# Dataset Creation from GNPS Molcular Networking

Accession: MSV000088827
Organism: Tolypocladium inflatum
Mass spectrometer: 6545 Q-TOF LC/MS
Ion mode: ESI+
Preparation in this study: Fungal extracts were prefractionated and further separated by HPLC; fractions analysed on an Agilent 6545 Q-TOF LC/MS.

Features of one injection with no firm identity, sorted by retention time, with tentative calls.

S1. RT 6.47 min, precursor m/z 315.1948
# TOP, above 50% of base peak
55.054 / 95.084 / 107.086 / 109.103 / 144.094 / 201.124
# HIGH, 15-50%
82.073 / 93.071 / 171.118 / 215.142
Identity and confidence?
The ion is C20H27O3+.

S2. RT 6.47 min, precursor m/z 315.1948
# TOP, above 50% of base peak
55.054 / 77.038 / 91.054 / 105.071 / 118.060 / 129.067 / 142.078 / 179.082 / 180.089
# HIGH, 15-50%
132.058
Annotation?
The ion is C20H27O3+.

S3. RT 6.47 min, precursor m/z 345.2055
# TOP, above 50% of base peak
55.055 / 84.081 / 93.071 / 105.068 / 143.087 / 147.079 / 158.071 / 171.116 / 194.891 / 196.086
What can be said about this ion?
Fragments with one fitting formula: 158.071 C9H8N3+, 84.081 C5H10N+, 55.055 C4H7+. Possible markers: 84.081 (lysine or pipecolate immonium).

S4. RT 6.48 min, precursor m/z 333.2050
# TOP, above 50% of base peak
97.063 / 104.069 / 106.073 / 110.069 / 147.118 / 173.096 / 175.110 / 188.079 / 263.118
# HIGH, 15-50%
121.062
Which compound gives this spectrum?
Tentative composition C20H29O4+. This scan alone may not settle the call. Some main peaks are unassigned, so the spectrum may be mixed.

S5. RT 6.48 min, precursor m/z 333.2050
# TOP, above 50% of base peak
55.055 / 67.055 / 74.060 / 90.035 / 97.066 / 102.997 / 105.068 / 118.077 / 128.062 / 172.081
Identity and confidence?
Tentative composition C20H29O4+. This ion alone may not settle the call.

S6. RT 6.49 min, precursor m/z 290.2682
# TOP, above 50% of base peak
242.247 [C15H32NO+] / 290.270 [precursor]
# HIGH, 15-50%
60.044 [C2H6NO+] / 104.992 / 118.087 / 121.103 / 212.233 / 214.217 [C13H28NO+]
# MID, 4-15%
88.076 [C4H10NO+] / 218.861
Identity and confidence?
The ion is C16H36NO3+. This scan alone may not settle the call.

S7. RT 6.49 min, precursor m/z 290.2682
# TOP, above 50% of base peak
88.076 [C4H10NO+]
# HIGH, 15-50%
56.965 / 58.064 [C3H8N+] / 60.044 [C2H6NO+] / 91.055
# MID, 4-15%
56.051 / 68.052 / 69.071 / 218.828 / 242.250
Annotation?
Tentative composition C16H36NO3+.
Structure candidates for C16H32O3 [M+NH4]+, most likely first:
- 0.29 16-hydroxypalmitic acid, O=C(O)CCCCCCCCCCCCCCCO
- 0.71 something else

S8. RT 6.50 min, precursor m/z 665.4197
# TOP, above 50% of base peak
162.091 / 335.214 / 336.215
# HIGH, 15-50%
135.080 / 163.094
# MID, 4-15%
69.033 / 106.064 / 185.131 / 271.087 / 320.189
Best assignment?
Fragments with one fitting formula: 162.091 C10H12NO+, 135.080 C9H11O+.

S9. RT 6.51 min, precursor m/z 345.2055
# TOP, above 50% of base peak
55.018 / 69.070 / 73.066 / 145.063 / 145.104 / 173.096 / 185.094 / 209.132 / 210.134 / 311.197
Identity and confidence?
Fragments with one fitting formula: 55.018 C3H3O+.

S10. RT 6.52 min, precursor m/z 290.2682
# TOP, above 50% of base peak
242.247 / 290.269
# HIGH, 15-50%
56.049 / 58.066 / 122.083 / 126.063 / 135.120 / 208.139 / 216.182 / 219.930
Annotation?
C16H36NO3+; most likely C16H35NO3 as [M+H]+. No structure assigned.

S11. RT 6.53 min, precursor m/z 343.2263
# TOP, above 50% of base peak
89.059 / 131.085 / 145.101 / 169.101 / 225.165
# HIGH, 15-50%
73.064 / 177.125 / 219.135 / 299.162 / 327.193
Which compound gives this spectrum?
The ion is C22H31O3+.

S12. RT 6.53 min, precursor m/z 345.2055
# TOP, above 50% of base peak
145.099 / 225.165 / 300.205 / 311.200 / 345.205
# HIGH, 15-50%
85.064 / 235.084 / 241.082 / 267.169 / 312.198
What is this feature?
Tentative composition C21H29O4+. Some main peaks are unassigned, so the spectrum may be mixed.

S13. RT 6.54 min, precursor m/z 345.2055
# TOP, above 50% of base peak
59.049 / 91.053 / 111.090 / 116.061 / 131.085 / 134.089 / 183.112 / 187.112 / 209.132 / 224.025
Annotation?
The ion is C21H29O4+.

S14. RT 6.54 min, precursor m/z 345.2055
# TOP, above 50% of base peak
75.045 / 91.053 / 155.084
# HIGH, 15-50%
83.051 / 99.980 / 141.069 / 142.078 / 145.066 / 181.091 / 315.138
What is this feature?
Tentative composition C21H29O4+.

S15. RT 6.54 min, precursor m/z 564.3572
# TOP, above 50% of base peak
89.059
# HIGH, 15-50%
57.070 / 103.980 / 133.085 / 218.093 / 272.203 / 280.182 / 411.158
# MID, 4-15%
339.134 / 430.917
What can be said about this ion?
The ion is C24H54NO13+. This scan alone may not settle the call.

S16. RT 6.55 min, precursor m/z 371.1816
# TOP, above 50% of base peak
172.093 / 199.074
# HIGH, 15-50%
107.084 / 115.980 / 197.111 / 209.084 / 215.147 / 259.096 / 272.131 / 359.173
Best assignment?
No annotation.

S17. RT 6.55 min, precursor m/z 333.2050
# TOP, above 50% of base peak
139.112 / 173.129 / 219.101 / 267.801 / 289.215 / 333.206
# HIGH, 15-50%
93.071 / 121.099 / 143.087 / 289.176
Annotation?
Tentative composition C20H29O4+. This scan alone may not settle the call.

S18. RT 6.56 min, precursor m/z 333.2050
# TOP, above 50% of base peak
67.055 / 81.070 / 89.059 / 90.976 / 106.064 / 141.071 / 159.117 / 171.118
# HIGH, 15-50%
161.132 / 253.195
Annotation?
Tentative composition C20H29O4+. This scan alone may not settle the call.

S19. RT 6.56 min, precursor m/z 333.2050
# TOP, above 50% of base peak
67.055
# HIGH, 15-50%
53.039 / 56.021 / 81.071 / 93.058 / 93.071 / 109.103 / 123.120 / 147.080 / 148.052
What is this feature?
Tentative composition C20H29O4+. This scan alone may not settle the call.

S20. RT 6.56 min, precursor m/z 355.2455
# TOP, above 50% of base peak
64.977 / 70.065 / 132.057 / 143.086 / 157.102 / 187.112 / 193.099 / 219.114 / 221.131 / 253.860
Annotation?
Fragments with one fitting formula: 143.086 C11H11+, 70.065 C4H8N+. Possible markers: 70.065 (proline immonium).

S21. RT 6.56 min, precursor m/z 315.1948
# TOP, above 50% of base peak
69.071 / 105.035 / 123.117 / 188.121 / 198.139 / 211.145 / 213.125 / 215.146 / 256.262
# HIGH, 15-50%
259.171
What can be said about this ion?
Tentative composition C20H27O3+.

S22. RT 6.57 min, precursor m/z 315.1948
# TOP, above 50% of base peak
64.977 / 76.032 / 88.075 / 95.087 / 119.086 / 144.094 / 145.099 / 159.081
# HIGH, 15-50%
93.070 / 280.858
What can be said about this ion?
Tentative composition C20H27O3+.

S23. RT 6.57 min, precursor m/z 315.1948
# TOP, above 50% of base peak
55.018 [C3H3O+] / 69.069 [C5H9+] / 104.060 / 116.932 / 128.062 [C10H8+•] / 129.070 [C10H9+] / 133.100 [C10H13+] / 153.069 [C12H9+] / 154.076 / 181.101 [C14H13+]
Annotation?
C20H27O3+; most likely C20H26O3 as [M+H]+. No structure assigned.
Structure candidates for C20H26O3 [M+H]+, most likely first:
- 0.20 C#CC1(O)CCC2C3CC(O)C4=CC(=O)CCC4C3CCC21C
- 0.80 something else

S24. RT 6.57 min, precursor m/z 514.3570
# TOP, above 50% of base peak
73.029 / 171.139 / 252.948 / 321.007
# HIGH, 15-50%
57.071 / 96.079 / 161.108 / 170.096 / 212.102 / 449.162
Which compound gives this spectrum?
The ion is C24H52NO10+. This scan alone may not settle the call.

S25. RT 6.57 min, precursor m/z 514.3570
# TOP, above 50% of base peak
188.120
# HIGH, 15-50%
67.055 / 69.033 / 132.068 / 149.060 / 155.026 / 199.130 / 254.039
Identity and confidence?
Tentative composition C24H52NO10+. This scan alone may not settle the call.

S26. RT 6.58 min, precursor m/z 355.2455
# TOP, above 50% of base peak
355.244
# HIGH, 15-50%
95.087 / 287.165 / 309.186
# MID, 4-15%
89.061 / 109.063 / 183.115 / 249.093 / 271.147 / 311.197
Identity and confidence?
Unknown.

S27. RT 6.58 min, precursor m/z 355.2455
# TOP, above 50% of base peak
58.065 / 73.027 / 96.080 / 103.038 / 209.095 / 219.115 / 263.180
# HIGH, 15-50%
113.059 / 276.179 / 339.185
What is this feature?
Fragments with one fitting formula: 113.059 C6H9O2+, 96.080 C6H10N+, 58.065 C3H8N+.

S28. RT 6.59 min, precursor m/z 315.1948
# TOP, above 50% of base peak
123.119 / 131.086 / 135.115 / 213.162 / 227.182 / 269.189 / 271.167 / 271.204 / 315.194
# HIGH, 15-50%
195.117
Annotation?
Tentative composition C20H27O3+.

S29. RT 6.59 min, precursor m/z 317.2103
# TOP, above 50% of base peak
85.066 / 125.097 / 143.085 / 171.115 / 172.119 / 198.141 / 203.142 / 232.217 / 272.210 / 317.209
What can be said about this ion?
Tentative composition C20H29O3+.

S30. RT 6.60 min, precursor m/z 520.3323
# TOP, above 50% of base peak
133.086 [C6H13O3+]
# HIGH, 15-50%
89.059 [C4H9O2+] / 175.096 [C8H15O4+] / 371.178
# MID, 4-15%
134.089 / 196.131 / 214.164 / 352.151 / 438.219 / 503.319
What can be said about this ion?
Likely undecaethylene glycol, OCCOCCOCCOCCOCCOCCOCCOCCOCCOCCOCCO (C22H46O12, [M+NH4]+). Likely class: Organooxygen compounds. This scan alone may not settle the call.
Structure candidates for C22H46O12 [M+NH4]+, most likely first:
- 0.78 undecaethylene glycol, OCCOCCOCCOCCOCCOCCOCCOCCOCCOCCOCCO
- 0.22 something else

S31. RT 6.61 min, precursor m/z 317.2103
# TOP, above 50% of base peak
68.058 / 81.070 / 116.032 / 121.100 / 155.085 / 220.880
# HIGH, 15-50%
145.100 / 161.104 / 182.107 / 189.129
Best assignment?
Fragments with one fitting formula: 155.085 C12H11+, 81.070 C6H9+.

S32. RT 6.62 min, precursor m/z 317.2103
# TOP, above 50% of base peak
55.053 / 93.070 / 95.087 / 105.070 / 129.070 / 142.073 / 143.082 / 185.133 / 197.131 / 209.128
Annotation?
Tentative composition C20H29O3+.

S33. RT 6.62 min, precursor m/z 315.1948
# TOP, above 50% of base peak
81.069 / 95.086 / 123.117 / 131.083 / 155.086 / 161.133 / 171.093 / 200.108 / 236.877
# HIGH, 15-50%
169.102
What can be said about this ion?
The ion is C20H27O3+.

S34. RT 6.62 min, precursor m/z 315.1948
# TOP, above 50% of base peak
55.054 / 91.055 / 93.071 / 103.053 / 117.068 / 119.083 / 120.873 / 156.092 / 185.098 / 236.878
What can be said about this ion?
The ion is C20H27O3+.
